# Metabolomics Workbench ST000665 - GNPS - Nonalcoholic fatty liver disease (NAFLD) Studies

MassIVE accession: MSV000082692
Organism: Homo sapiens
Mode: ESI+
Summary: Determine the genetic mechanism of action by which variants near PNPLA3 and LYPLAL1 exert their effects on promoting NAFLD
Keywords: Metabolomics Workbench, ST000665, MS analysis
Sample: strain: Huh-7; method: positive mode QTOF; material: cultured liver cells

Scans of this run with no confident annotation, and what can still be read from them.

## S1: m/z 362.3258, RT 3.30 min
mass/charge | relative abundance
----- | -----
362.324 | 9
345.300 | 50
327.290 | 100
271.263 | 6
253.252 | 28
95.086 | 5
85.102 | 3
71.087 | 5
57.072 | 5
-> Probably MG 17:0, C20H40O4, as [M+NH4]+. Estimated probability 0.83.
Peak formulas, by exact mass: 362.324: C20H44NO4+ precursor | 345.300: C20H41O4+ (NH3 lost) | 327.290: C20H39O3+ (H2O + NH3 lost) | 271.263: C17H35O2+ (C3H9NO2 lost) | 253.252: C17H33O+ | 95.086: C7H11+

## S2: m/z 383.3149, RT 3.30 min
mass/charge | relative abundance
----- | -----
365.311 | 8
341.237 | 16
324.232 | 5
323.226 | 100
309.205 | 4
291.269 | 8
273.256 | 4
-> Composition C23H43O4+; not identified further. Another ion of the same compound would help confirm this. Much of the strong signal is not assigned to this ion.

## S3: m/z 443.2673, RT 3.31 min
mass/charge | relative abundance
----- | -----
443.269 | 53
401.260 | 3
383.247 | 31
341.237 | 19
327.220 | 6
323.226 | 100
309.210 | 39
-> Precursor loses C2H4O2 to 383.247. Formula candidates: C29H35N2O2+ (score 0.48, explains 91%). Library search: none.

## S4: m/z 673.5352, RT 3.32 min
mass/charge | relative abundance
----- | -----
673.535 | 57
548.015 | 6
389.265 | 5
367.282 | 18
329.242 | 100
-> Formula candidates: C37H73N2O8+ (score 0.09, explains 69%). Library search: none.

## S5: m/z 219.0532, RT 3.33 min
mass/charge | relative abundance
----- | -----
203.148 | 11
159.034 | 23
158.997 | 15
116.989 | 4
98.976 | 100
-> Likely metal adduct ion. Estimated probability 0.60.

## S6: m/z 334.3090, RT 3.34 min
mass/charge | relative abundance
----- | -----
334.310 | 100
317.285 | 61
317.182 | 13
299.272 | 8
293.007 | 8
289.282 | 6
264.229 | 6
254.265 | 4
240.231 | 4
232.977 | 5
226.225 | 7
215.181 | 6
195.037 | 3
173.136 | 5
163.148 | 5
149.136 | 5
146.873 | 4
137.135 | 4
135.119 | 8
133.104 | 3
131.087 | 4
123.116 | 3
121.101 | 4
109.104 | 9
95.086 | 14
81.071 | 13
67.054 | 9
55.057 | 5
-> Composition C22H40NO+; not identified further. This scan alone may not settle the call. Estimated probability 0.90.
Peak formulas, by exact mass: 334.310: C22H40NO+ precursor | 317.285: C22H37O+ (NH3 lost) | 299.272: C22H35+ (H2O + NH3 lost) | 240.231: C15H30NO+ (C7H10 lost) | 163.148: C12H19+ | 123.116: C9H15+ | 121.101: C9H13+ | 95.086: C7H11+ | 67.054: C5H7+

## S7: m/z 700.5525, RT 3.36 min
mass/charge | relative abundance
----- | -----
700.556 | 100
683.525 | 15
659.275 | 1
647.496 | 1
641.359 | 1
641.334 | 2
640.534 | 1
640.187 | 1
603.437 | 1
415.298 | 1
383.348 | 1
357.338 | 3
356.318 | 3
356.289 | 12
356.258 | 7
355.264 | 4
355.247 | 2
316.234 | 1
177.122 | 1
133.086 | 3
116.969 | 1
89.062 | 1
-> Ion formula probably C36H78NO11+. This scan alone may not settle the call.

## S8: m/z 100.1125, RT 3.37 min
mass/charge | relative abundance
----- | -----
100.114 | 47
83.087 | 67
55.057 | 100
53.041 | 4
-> Composition C6H14N+; not identified further.

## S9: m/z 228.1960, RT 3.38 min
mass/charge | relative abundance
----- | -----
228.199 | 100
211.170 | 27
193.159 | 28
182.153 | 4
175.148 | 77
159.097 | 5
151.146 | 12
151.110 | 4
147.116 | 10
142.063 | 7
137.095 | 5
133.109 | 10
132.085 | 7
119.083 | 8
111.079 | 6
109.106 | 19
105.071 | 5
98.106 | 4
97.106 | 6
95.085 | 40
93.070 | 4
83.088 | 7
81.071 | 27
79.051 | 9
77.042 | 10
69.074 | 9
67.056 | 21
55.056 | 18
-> Precursor loses NH3 to 211.170, H2O + NH3 to 193.159. Formula candidates: C13H26NO2+ (score 0.59, explains 41%). If right, neutral C13H25NO2, [M+H]+. Under C13H26NO2+: fragments: 211.170 C13H23O2+, 193.159 C13H21O+, 182.153 C11H20NO+, 175.148 C13H19+, 147.116 C11H15+, 95.085 C7H11+, 93.070 C7H9+. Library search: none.

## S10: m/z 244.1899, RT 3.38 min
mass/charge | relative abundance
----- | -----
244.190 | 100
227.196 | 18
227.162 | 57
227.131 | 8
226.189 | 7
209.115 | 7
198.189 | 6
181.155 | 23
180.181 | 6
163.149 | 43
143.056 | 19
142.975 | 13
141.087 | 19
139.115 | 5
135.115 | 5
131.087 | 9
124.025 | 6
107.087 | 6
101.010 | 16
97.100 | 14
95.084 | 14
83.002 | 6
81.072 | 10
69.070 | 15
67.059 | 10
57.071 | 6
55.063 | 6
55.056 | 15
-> Composition C13H26NO3+; not identified further. Another ion of the same compound would help confirm this.

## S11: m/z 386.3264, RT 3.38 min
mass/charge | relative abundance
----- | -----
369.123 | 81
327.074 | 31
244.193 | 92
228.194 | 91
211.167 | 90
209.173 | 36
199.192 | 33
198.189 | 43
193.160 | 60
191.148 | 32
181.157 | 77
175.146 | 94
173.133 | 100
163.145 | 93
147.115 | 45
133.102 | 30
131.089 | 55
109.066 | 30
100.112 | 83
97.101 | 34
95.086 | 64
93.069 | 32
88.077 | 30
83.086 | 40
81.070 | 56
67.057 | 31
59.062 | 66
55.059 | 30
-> Fragments with one fitting formula: 173.133 C13H17+, 133.102 C10H13+, 100.112 C6H14N+, 97.101 C7H13+, 95.086 C7H11+, 93.069 C7H9+, 88.077 C4H10NO+, 83.086 C6H11+, 81.070 C6H9+, 59.062 C2H7N2+. No confident formula. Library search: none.

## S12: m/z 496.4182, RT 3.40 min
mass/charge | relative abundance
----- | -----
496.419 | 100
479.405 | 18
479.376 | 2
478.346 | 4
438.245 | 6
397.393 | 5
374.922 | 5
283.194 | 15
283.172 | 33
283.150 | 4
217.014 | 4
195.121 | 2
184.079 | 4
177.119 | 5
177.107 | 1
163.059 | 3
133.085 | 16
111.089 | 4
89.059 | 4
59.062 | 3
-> Likely formula C26H54O7 ([M+NH4]+, ion C26H58NO7+).

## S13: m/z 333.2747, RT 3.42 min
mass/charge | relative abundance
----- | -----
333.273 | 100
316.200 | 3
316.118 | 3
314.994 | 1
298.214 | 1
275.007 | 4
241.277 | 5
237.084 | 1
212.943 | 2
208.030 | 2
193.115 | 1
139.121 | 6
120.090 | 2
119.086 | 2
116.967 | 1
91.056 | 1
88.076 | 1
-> Fragments with one fitting formula: 119.086 C9H11+, 88.076 C4H10NO+. No confident formula. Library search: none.

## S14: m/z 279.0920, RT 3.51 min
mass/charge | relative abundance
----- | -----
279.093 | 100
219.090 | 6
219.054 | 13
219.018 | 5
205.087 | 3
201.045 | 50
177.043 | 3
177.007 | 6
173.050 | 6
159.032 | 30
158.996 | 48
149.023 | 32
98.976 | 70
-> Composition C18H16OP+; not identified further. Much of the strong signal is not assigned to this ion.

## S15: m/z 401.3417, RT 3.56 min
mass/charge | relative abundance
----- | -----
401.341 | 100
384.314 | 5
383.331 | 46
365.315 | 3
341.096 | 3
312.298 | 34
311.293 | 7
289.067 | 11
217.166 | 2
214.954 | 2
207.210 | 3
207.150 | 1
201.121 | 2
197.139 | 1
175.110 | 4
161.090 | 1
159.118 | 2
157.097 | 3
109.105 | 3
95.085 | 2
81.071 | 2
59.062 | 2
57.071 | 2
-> Likely formula C27H44O2 ([M+H]+, ion C27H45O2+). Likely class: Steroids and steroid derivatives. This scan alone may not settle the call. Estimated probability 0.82.
Peak formulas, by exact mass: 401.341: C27H45O2+ precursor | 383.331: C27H43O+ (H2O lost) | 311.293: C20H39O2+ (C7H6 lost) | 207.210: C15H27+ | 95.085: C7H11+
Possible structures for C27H44O2 [M+H]+ (probability): alfacalcidol, C=C1C(=CC=C2CCCC3(C)C2CCC3C(C)CCCC(C)C)CC(O)CC1O, p=0.23 | cholesta-5,7-dien-3beta,25-diol, CC(CCCC(C)(C)O)C1CCC2C3=CC=C4CC(O)CCC4(C)C3CCC21C, p=0.05 | 7-Dehydrocholesterol 5,6-oxide, CC(C)CCCC(C)C1CCC2C3=CC4OC45CC(O)CCC5(C)C3CCC21C, p=0.04 | other, p=0.68

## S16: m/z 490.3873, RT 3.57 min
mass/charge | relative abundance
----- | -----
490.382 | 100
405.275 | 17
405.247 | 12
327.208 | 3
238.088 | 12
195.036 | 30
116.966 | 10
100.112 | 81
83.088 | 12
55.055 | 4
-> Fragments with one fitting formula: 100.112 C6H14N+, 55.055 C4H7+. No confident formula. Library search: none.

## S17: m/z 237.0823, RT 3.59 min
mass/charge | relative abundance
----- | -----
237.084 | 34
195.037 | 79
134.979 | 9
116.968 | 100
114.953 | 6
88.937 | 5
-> Likely calcium adduct ion: CaC8H21O3S+. Estimated probability 0.93.

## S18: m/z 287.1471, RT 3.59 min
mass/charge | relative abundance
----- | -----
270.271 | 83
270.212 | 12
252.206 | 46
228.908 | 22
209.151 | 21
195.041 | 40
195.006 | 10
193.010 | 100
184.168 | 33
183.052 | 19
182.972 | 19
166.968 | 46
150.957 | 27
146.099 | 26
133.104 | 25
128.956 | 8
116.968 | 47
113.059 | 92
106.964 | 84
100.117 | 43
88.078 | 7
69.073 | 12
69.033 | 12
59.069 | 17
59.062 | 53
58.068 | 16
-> Ion formula probably C14H23O6+. The call may need more than this one scan.

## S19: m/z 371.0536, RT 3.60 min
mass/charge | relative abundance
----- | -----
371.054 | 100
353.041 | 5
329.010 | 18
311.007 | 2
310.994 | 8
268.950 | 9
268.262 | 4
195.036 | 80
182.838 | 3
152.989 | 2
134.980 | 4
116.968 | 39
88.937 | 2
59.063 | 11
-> Likely metal adduct ion. Estimated probability 0.78.
